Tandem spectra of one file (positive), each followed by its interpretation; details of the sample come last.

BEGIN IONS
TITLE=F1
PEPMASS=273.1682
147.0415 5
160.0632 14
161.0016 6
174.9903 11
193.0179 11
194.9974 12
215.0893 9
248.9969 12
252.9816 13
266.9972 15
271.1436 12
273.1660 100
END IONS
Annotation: Best ion formula, uncertain: C12H26NaO5+. Another ion of the same compound would help confirm this. Retention 138 s.

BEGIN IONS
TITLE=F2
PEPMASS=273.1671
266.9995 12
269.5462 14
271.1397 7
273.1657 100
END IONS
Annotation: The ion is C12H26NaO5+. Another ion of the same compound would help confirm this. Retention 142 s.

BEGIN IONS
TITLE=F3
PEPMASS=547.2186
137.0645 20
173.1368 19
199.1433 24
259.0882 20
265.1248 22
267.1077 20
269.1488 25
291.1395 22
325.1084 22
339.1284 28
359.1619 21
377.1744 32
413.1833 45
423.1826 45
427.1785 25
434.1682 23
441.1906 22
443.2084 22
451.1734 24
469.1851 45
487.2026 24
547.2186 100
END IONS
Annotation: Best ion formula, uncertain: C28H35O11+. Confidence 0.57. Retention 144 s.
Peak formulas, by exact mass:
- 547.2186 = precursor
- 469.1851 = C26H29O8+ loss of C2H6O3
- 451.1734 = C26H27O7+ loss of C2H8O4
- 443.2084 = C25H31O7+
- 441.1906 = C25H29O7+
- 377.1744 = C24H25O4+
- 339.1284 = C13H23O10+
- 325.1084 = C19H17O5+
- 291.1395 = C20H19O2+
- 267.1077 = C10H19O8+
Candidates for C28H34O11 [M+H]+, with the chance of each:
- CC(=O)OC1C(C)(C)C2CC(=O)OCC23C2CCC4(C)C(c5ccoc5)OC(=O)CC4(O)C24CC1(O)C3(O)O4 0.14
- other 0.86

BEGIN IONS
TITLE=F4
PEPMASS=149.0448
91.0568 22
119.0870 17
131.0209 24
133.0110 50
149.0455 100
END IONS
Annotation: Best ion formula, uncertain: C6H13S2+. This scan alone may not settle the call. Retention 145 s.

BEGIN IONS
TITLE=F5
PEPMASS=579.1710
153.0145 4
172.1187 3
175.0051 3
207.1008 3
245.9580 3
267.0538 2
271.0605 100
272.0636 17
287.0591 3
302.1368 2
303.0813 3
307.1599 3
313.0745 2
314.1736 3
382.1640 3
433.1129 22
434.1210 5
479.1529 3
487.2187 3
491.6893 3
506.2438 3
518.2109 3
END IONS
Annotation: [M+H]+ of C27H30O14; a weak lead is Isorhoifolin, CC1OC(OCC2OC(Oc3cc(O)c4c(=O)cc(-c5ccc(O)cc5)oc4c3)C(O)C(O)C2O)C(O)C(O)C1O or something close to it. Confidence 0.64. Retention 149 s.
Peak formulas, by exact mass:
- 433.1129 = C21H21O10+
- 271.0605 = C15H11O5+
Candidates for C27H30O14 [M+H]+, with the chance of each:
- Isorhoifolin, CC1OC(OCC2OC(Oc3cc(O)c4c(=O)cc(-c5ccc(O)cc5)oc4c3)C(O)C(O)C2O)C(O)C(O)C1O 0.64
- other 0.36

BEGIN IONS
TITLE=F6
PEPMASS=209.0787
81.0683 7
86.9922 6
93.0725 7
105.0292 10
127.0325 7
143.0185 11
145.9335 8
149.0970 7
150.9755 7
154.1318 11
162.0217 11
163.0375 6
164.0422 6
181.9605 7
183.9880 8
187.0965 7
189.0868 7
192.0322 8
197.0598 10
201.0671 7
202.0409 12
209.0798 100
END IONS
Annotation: Best ion formula, uncertain: C9H14NaO4+. Another ion of the same compound would help confirm this. Retention 152 s.

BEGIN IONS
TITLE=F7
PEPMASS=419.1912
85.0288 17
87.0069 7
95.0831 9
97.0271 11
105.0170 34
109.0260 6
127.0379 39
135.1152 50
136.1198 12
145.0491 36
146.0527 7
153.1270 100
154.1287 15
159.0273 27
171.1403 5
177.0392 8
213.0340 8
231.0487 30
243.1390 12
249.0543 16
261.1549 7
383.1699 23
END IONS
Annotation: Ion C19H31O10+, likely [M+H]+ of C19H30O10; structure open. Likely class: Prenol lipids. Confidence 0.83. Retention 154 s.
Peak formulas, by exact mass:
- 383.1699 = C19H27O8+ loss of 2 H2O
- 243.1390 = C16H19O2+
- 231.0487 = C9H11O7+
- 177.0392 = C6H9O6+
- 159.0273 = C6H7O5+
- 153.1270 = C10H17O+
- 145.0491 = C6H9O4+
- 135.1152 = C10H15+
- 127.0379 = C6H7O3+
- 105.0170 = C3H5O4+
- 97.0271 = C5H5O2+
- 87.0069 = C3H3O3+
- 85.0288 = C4H5O2+
Candidates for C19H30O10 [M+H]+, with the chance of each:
- CC(C)C1=CC(OC2OC(COC(=O)CC(=O)O)C(O)C(O)C2O)C(C)(O)CC1 0.27
- CC(C)C1=C(OC2OC(COC(=O)CC(=O)O)C(O)C(O)C2O)CC(C)(O)CC1 0.05
- other 0.68

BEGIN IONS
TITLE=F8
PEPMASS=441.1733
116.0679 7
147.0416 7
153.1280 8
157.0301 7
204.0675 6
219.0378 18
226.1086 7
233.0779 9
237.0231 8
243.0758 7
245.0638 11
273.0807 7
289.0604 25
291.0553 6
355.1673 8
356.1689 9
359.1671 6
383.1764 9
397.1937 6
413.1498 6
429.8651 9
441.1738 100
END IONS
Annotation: Best ion formula, uncertain: C19H30NaO10+. This scan alone may not settle the call. Retention 154 s.

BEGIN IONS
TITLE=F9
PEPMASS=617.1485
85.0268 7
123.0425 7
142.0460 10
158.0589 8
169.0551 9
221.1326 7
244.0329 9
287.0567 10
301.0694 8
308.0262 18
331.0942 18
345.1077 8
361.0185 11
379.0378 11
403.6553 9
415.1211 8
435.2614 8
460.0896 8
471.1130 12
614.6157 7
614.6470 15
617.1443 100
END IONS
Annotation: [M+Na]+ of C27H30O15; probably kaempferol-3-O-rutinoside, CC1OC(OCC2OC(Oc3c(-c4ccc(O)cc4)oc4cc(O)cc(O)c4c3=O)C(O)C(O)C2O)C(O)C(O)C1O or a near isomer. Likely class: Flavonoids. Confidence 0.73. Retention 155 s.
Peak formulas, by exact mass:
- 617.1443 = precursor
- 345.1077 = C20H18NaO4+
- 221.1326 = C17H17+
Candidates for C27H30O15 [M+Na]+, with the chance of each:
- kaempferol-3-O-rutinoside, CC1OC(OCC2OC(Oc3c(-c4ccc(O)cc4)oc4cc(O)cc(O)c4c3=O)C(O)C(O)C2O)C(O)C(O)C1O 0.26
- CC1OC(OC2C(Oc3cc(O)c4c(c3)OC(=Cc3ccc(O)c(O)c3)C4=O)OC(CO)C(O)C2O)C(O)C(O)C1O 0.04
- CC1OC(Oc2cc(O)cc3oc(-c4ccc(O)cc4)c(OC4OC(CO)C(O)C(O)C4O)c(=O)c23)C(O)C(O)C1O 0.04
- kaempfenol-3-rham(4)-gluc, CC1OC(OC2C(CO)OC(Oc3c(-c4ccc(O)cc4)oc4cc(O)cc(O)c4c3=O)C(O)C2O)C(O)C(O)C1O 0.04
- CC1OC(OC2C(Oc3c(-c4ccc(O)c(O)c4)oc4cccc(O)c4c3=O)OC(CO)C(O)C2O)C(O)C(O)C1O 0.04
- other 0.58

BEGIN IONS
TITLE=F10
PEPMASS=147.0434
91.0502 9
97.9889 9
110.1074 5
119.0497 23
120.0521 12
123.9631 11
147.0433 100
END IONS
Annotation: The ion is C9H7O2+. Retention 160 s.

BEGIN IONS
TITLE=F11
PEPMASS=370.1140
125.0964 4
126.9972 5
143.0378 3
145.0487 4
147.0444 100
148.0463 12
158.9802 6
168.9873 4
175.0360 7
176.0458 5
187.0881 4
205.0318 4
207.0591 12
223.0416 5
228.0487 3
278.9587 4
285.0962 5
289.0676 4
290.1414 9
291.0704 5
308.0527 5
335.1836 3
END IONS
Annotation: Ion C16H20NO9+, likely [M+NH4]+ of C16H16O9; structure open. This scan alone may not settle the call. Confidence 0.73. Retention 161 s.
Peak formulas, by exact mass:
- 291.0704 = C11H15O9+ loss of C5H5N
- 285.0962 = C13H17O7+ loss of C3H3NO2
- 147.0444 = C9H7O2+
- 145.0487 = C6H9O4+
Candidates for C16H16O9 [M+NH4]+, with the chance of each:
- COC(=O)CC(C(=O)O)C(OC(=O)C=Cc1ccc(O)cc1)C(=O)O 0.10
- COC(=O)C(CC(=O)O)C(OC(=O)C=Cc1ccc(O)cc1)C(=O)O (in silico) 0.03
- other 0.87

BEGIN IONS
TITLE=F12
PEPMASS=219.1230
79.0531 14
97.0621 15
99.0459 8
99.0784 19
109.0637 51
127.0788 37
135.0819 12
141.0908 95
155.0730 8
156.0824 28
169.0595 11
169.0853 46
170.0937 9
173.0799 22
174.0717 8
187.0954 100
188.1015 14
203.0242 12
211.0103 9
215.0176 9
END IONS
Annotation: Ion C10H19O5+, likely [M+H]+ of C10H18O5; structure open. This scan alone may not settle the call. Confidence 0.74. Retention 169 s.
Peak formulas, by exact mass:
- 187.0954 = C9H15O4+ loss of CH4O
- 173.0799 = C8H13O4+ loss of C2H6O
- 169.0853 = C9H13O3+ loss of CH6O2
- 141.0908 = C8H13O2+ loss of C2H6O3
- 109.0637 = C7H9O+
- 79.0531 = C6H7+

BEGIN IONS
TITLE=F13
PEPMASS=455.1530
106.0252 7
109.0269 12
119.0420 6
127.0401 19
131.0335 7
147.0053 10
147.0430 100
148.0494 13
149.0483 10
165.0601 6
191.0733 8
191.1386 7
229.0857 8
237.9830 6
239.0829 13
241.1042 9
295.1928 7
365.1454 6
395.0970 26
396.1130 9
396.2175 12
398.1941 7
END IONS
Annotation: Ion C21H27O11+, likely [M+H]+ of C21H26O11; structure open. This scan alone may not settle the call. Confidence 0.72. Retention 171 s.
Peak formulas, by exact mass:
- 395.0970 = C18H19O10+ loss of C3H8O
- 239.0829 = C19H11+
- 229.0857 = C14H13O3+
- 147.0430 = C9H7O2+
- 131.0335 = C5H7O4+
- 109.0269 = C6H5O2+

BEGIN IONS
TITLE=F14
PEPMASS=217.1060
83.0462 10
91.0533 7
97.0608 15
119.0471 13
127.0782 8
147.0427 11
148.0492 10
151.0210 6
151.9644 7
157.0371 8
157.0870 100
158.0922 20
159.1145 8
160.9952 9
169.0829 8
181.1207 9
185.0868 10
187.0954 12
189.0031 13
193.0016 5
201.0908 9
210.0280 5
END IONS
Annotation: Best ion formula, uncertain: C10H17O5+. Another ion of the same compound would help confirm this. Retention 172 s.

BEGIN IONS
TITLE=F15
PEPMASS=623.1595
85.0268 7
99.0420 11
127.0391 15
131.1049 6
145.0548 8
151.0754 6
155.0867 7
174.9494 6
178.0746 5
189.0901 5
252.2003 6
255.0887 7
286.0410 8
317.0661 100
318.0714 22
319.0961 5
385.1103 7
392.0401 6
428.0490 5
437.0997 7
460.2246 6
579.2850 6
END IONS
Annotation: Ion C28H31O16+, likely [M+H]+ of C28H30O16; structure open. Confidence 0.77. Retention 172 s.
Peak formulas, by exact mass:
- 385.1103 = C17H21O10+
- 319.0961 = C20H15O4+
- 317.0661 = C16H13O7+
- 189.0901 = C12H13O2+
- 151.0754 = C9H11O2+
- 131.1049 = C7H15O2+
- 127.0391 = C6H7O3+
- 85.0268 = C4H5O2+

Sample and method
Source: Citrus medica
Instrument: maXis 4G
Sample metadata: material: leaf; extract: ethanol; strain: Citron
Study: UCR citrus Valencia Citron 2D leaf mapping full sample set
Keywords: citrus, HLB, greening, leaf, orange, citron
